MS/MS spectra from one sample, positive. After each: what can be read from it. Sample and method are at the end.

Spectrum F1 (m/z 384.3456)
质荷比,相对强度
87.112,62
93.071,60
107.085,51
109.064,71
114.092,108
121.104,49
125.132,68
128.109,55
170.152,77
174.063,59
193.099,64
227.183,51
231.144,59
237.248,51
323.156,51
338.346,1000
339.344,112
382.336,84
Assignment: The ion is C23H46NO3+. A better scan would help confirm this. Some main peaks are unassigned, so the spectrum may be mixed. Eluted at 462 s.

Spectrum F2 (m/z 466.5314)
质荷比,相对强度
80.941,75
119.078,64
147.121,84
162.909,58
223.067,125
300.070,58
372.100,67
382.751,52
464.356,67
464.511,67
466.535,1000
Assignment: Ion formula probably C32H68N+. A better scan would help confirm this. Eluted at 484 s.

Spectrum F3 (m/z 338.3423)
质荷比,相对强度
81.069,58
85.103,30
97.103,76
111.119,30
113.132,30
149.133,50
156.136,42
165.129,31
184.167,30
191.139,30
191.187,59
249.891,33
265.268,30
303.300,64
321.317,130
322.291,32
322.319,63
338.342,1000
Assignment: The ion is C22H44NO+. A better scan would help confirm this. Eluted at 500 s.

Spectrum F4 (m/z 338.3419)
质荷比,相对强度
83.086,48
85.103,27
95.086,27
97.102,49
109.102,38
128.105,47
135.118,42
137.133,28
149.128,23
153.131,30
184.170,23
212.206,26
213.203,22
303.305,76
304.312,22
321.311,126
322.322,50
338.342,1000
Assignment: The ion is C22H44NO+. A better scan would help confirm this. Eluted at 501 s.

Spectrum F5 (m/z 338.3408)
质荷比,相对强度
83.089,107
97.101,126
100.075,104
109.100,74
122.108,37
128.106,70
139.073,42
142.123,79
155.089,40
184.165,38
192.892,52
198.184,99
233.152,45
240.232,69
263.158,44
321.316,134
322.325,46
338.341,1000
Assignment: A weak lead: FA 22:1 amide, C22H43NO, [M+H]+. Eluted at 504 s.

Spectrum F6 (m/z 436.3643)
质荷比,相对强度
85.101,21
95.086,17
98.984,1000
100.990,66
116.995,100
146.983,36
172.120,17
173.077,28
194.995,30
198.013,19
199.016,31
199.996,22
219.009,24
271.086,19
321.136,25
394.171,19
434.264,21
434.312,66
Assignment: Likely formula C24H51O4P ([M+H]+, ion C24H52O4P+). What was isolated is the M+1 isotope of that ion. Confidence 0.79. Eluted at 520 s.

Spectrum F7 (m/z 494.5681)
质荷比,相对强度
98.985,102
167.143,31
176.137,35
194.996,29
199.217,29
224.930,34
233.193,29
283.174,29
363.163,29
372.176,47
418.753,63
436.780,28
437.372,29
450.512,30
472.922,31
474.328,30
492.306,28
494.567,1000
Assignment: Ion formula probably C34H72N+. A better scan would help confirm this. Eluted at 522 s.

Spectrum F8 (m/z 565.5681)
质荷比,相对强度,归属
87.034,72,
118.099,72,
125.023,96,
265.242,72,
281.317,78,
282.279,733,C18H36NO+
283.282,138,
299.306,82,C18H39N2O+
300.330,72,
309.337,74,
310.311,764,C20H40NO+
311.315,261,
388.282,68,
439.300,76,
562.335,131,
562.395,146,
563.374,117,
565.562,1000,precursor
Assignment: Likely N-[2-(hexadecanoylamino)ethyl]octadecanamide, CCCCCCCCCCCCCCCCCC(=O)NCCNC(=O)CCCCCCCCCCCCCCC or a close isomer (C36H72N2O2, [M+H]+). A better scan would help confirm this. Confidence 0.73. Eluted at 531 s.
Ranked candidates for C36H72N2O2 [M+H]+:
N-[2-(hexadecanoylamino)ethyl]octadecanamide, CCCCCCCCCCCCCCCCCC(=O)NCCNC(=O)CCCCCCCCCCCCCCC: 0.73
other: 0.27

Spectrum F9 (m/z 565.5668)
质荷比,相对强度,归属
117.092,16,
175.137,14,
281.296,99,C18H37N2+
282.280,473,C18H36NO+
283.281,135,
299.305,101,C18H39N2O+
300.316,36,
302.677,12,
309.328,144,
310.311,492,C20H40NO+
311.316,156,
327.338,110,C20H43N2O+
328.342,20,
399.341,13,
562.319,14,
562.399,33,
563.392,26,
565.567,1000,precursor
Assignment: Likely N-[2-(hexadecanoylamino)ethyl]octadecanamide, CCCCCCCCCCCCCCCCCC(=O)NCCNC(=O)CCCCCCCCCCCCCCC or a close isomer (C36H72N2O2, [M+H]+). Confidence 0.72. Eluted at 535 s.
Ranked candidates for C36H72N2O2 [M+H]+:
N-[2-(hexadecanoylamino)ethyl]octadecanamide, CCCCCCCCCCCCCCCCCC(=O)NCCNC(=O)CCCCCCCCCCCCCCC: 0.72
other: 0.28

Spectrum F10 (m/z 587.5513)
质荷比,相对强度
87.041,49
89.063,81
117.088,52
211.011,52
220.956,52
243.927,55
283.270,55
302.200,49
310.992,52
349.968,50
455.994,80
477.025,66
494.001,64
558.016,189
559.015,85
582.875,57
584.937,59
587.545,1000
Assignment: The ion is C36H72N2NaO2+. Another ion of the same compound would help confirm this. Eluted at 535 s.

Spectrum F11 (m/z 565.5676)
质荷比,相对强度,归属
117.094,18,
175.129,12,
233.173,12,
281.295,97,C18H37N2+
282.280,594,C18H36NO+
283.281,171,
299.305,141,C18H39N2O+
300.312,24,
309.326,155,C20H41N2+
310.310,634,C20H40NO+
311.314,212,
327.339,137,
328.338,23,
547.562,16,
562.329,16,
563.321,12,
563.345,15,
565.568,1000,precursor
Assignment: Likely N-[2-(hexadecanoylamino)ethyl]octadecanamide, CCCCCCCCCCCCCCCCCC(=O)NCCNC(=O)CCCCCCCCCCCCCCC or a close isomer (C36H72N2O2, [M+H]+). Confidence 0.73. Eluted at 536 s.
Ranked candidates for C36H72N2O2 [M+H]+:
N-[2-(hexadecanoylamino)ethyl]octadecanamide, CCCCCCCCCCCCCCCCCC(=O)NCCNC(=O)CCCCCCCCCCCCCCC: 0.73
other: 0.27

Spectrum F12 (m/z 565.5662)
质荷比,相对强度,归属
281.295,117,C18H37N2+
282.279,517,C18H36NO+
283.284,125,
284.284,15,
299.305,135,C18H39N2O+
300.303,37,
309.329,111,
310.310,490,C20H40NO+
311.314,130,
312.317,9,
327.337,93,C20H43N2O+
328.340,44,
562.323,10,
562.389,10,
563.325,13,
563.365,10,
563.413,13,
565.567,1000,precursor
Assignment: Likely N-[2-(hexadecanoylamino)ethyl]octadecanamide, CCCCCCCCCCCCCCCCCC(=O)NCCNC(=O)CCCCCCCCCCCCCCC or a close isomer (C36H72N2O2, [M+H]+). Confidence 0.73. Eluted at 537 s.
Ranked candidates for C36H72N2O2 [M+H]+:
N-[2-(hexadecanoylamino)ethyl]octadecanamide, CCCCCCCCCCCCCCCCCC(=O)NCCNC(=O)CCCCCCCCCCCCCCC: 0.73
other: 0.27

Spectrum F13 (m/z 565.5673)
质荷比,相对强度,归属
279.283,7,
281.296,86,C18H37N2+
282.279,629,C18H36NO+
283.284,89,
284.287,13,
299.306,170,C18H39N2O+
300.307,17,
309.328,110,
310.311,621,C20H40NO+
311.315,147,
312.316,23,
327.337,110,C20H43N2O+
328.339,26,
547.565,7,
562.317,13,
562.385,12,
563.378,24,
565.568,1000,precursor
Assignment: Likely N-[2-(hexadecanoylamino)ethyl]octadecanamide, CCCCCCCCCCCCCCCCCC(=O)NCCNC(=O)CCCCCCCCCCCCCCC or a close isomer (C36H72N2O2, [M+H]+). Confidence 0.73. Eluted at 538 s.
Ranked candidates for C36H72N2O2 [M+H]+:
N-[2-(hexadecanoylamino)ethyl]octadecanamide, CCCCCCCCCCCCCCCCCC(=O)NCCNC(=O)CCCCCCCCCCCCCCC: 0.73
other: 0.27

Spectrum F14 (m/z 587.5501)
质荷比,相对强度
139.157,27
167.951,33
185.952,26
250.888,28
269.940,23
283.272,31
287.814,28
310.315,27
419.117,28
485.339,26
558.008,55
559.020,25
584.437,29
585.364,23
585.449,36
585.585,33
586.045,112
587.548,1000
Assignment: Ion formula probably C36H72N2NaO2+. Another ion of the same compound would help confirm this. Eluted at 540 s.

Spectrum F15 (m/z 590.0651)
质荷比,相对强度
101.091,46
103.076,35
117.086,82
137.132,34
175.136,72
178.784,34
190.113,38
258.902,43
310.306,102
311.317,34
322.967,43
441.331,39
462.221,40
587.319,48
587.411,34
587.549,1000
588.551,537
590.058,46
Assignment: Likely inorganic or metal-containing ion. Confidence 0.80. Eluted at 546 s.

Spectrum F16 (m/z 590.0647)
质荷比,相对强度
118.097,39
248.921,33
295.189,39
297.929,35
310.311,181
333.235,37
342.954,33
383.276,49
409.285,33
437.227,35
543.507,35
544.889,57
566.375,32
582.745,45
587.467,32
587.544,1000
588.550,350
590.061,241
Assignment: Likely inorganic or metal-containing ion. Confidence 0.80. Eluted at 549 s.

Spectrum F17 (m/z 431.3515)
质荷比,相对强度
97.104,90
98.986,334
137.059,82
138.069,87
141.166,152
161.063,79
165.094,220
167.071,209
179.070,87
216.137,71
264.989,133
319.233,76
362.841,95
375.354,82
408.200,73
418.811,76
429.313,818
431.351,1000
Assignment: The ion is C28H47O3+. A better scan would help confirm this. Some main peaks are unassigned, so the spectrum may be mixed. Eluted at 550 s.

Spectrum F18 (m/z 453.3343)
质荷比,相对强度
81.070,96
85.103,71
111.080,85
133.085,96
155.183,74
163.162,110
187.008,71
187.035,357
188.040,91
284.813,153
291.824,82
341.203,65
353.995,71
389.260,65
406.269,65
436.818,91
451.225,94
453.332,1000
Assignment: Ion formula probably C30H45O3+. A better scan would help confirm this. Eluted at 550 s.

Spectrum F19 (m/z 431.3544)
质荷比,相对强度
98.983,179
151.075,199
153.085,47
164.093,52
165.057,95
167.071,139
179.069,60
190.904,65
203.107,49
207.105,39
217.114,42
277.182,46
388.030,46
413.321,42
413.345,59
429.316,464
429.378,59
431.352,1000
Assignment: Ion formula probably C28H47O3+. A better scan would help confirm this. Eluted at 551 s.

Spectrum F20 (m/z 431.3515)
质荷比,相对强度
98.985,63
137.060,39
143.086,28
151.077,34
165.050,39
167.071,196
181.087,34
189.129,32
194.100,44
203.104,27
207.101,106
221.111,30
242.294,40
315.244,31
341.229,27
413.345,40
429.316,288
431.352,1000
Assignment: Ion formula probably C28H47O3+. Eluted at 552 s.

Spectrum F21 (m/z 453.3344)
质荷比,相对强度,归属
89.054,26,
187.037,778,C9H8NaO3+
188.036,54,
197.228,26,
205.044,20,
227.070,26,
228.176,37,
234.158,33,
250.945,25,
268.311,24,
284.810,24,
378.314,31,
433.102,20,
434.018,21,
451.186,20,
451.238,23,
451.396,30,
453.332,1000,precursor
Assignment: Ion formula probably C28H46NaO3+. Confidence 0.58. Eluted at 553 s.
Ranked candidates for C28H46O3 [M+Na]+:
Cc1c(O)cc2c(c1C=O)OC(C)(CCCC(C)CCCC(C)CCCC(C)C)CC2: 0.11
Cc1cc(O)c(C=O)c2c1OC(C)(CCCC(C)CCCC(C)CCCC(C)C)CC2: 0.10
CC(=O)c1c(O)ccc2c1OC(C)(CCCC(C)CCCC(C)CCCC(C)C)CC2: 0.06
CC(=O)c1cc2c(cc1O)OC(C)(CCCC(C)CCCC(C)CCCC(C)C)CC2: 0.04
other: 0.69

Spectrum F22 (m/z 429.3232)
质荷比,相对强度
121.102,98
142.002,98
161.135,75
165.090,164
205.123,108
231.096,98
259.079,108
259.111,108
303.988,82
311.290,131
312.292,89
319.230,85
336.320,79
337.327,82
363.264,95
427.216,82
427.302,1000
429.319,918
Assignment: Low-mass fragments fit 121.102 C9H13+. Eluted at 560 s.

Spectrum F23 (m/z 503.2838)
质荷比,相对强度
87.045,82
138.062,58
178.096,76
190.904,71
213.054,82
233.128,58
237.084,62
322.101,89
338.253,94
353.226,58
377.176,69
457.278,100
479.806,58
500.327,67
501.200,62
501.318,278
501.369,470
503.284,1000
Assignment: Mass differences fit CH2O2 to 457.278. Low-mass fragments fit 87.045 C4H7O2+. Eluted at 564 s.

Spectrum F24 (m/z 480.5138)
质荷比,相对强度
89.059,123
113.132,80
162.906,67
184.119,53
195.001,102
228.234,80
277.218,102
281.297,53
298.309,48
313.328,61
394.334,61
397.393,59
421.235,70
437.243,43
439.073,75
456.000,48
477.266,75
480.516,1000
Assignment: Ion formula probably C32H66NO+. A better scan would help confirm this. Eluted at 565 s.

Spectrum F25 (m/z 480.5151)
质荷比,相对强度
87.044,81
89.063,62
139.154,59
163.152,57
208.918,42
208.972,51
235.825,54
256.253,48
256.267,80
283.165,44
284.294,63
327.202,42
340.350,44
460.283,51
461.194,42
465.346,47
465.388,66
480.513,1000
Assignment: Ion formula probably C32H66NO+. A better scan would help confirm this. Eluted at 566 s.

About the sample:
Mass spectrometer: maXis
Study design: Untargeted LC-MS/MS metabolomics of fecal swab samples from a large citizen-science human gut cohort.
Run details: run type: blank
Dataset: AmericanGut3K dataset
